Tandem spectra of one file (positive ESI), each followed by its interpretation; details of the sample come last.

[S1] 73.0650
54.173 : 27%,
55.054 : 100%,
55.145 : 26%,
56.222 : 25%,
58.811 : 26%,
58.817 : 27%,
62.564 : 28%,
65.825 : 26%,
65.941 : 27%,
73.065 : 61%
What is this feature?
Ion formula C4H9O+; adduct and structure open. Some main peaks are unassigned, so the spectrum may be mixed. Observed at 13.7 min. Energy setting: 35.

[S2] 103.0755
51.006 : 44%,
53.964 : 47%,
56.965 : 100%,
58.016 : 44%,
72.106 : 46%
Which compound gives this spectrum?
C5H11O2+; most likely C5H10O2 as [M+H]+. No structure assigned. Some main peaks are unassigned, so the spectrum may be mixed. The spectrum may be mixed. Observed at 13.7 min. Energy setting: 35.

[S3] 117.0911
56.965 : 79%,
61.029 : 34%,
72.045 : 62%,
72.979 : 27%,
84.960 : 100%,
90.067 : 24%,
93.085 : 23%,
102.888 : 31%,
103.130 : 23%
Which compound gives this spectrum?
C6H13O2+; most likely C6H12O2 as [M+H]+. No structure assigned. Some main peaks are unassigned, so the spectrum may be mixed. The spectrum may be mixed. Observed at 13.6 min. Energy setting: 35.

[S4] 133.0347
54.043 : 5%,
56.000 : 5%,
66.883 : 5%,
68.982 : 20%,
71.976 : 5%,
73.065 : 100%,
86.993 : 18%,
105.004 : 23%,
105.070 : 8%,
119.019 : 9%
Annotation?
Likely magnesium adduct ion: MgC3H9O4+. The spectrum may be mixed. Observed at 13.7 min. Energy setting: 35.

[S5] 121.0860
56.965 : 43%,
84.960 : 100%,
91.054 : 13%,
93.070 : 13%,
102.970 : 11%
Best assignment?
Ion formula probably C5H13O3+. This scan alone may not settle the call. Some main peaks are unassigned, so the spectrum may be mixed. The spectrum may be mixed. Observed at 13.6 min. Energy setting: 35.

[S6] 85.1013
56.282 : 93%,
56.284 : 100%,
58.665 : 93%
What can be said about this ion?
Ion formula probably C6H13+. This scan alone may not settle the call. Some main peaks are unassigned, so the spectrum may be mixed. The spectrum may be mixed. Observed at 13.7 min. Energy setting: 35.

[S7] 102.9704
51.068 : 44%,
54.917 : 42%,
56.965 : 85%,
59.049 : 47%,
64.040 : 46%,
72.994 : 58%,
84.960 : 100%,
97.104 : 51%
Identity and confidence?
Likely inorganic or metal-containing ion. This scan alone may not settle the call. The spectrum may be mixed. Observed at 13.7 min. Energy setting: 35.

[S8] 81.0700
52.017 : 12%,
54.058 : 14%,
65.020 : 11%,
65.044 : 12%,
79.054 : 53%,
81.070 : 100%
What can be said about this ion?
Ion formula C6H9+; adduct and structure open. This scan alone may not settle the call. Observed at 13.6 min. Energy setting: 35.

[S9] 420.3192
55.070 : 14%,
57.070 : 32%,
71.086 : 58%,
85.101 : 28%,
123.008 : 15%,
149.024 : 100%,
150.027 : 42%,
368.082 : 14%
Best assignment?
Tentatively Diisononyl phthalate, CC(C)CCCCCCOC(=O)c1ccccc1C(=O)OCCCCCCC(C)C or a related isomer (C26H42O4, [M+H]+). The selected precursor is its M+1 isotope peak. Observed at 13.6 min. Energy setting: 35.

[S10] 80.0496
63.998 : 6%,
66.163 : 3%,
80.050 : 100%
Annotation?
Ion formula probably C5H6N+. This scan alone may not settle the call. Observed at 13.7 min. Energy setting: 35.

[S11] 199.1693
55.055 : 19% [C4H7+],
57.070 : 3%,
67.054 : 3%,
69.070 : 100% [C5H9+],
71.050 : 4% [C4H7O+],
74.097 : 8%,
83.086 : 6% [C6H11+],
111.117 : 30% [C8H15+],
156.975 : 5%,
168.975 : 6%,
174.985 : 7%,
184.970 : 8%
Annotation?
C12H23O2+; most likely C12H22O2 as [M+H]+. No structure assigned. Observed at 13.6 min. Energy setting: 35.

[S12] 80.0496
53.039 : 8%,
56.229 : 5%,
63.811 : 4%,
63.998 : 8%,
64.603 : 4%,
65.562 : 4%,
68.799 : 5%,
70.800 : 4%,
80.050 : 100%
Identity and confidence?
Ion formula probably C5H6N+. Observed at 13.8 min. Energy setting: 35.

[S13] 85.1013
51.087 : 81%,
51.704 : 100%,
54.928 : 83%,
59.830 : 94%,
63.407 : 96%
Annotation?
Ion formula C6H13+; adduct and structure open. This scan alone may not settle the call. Some main peaks are unassigned, so the spectrum may be mixed. The spectrum may be mixed. Observed at 13.7 min. Energy setting: 35.

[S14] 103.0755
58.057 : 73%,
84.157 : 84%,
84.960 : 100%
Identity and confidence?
Ion formula probably C5H11O2+. This scan alone may not settle the call. Some main peaks are unassigned, so the spectrum may be mixed. The spectrum may be mixed. Observed at 13.6 min. Energy setting: 35.

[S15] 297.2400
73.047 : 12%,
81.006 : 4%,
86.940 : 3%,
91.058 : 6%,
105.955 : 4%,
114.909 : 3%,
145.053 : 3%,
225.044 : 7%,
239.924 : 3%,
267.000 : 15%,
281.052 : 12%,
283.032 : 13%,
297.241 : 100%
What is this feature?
Ion formula C16H34NaO3+; adduct and structure open. This ion alone may not settle the call. Observed at 13.7 min. Energy setting: 35.

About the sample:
Organism: Vibrio cholerae
MS platform: Thermo Fusion Orbitrap
Method: rp pos
Strain: N16961 background
Material: bacterial cells
This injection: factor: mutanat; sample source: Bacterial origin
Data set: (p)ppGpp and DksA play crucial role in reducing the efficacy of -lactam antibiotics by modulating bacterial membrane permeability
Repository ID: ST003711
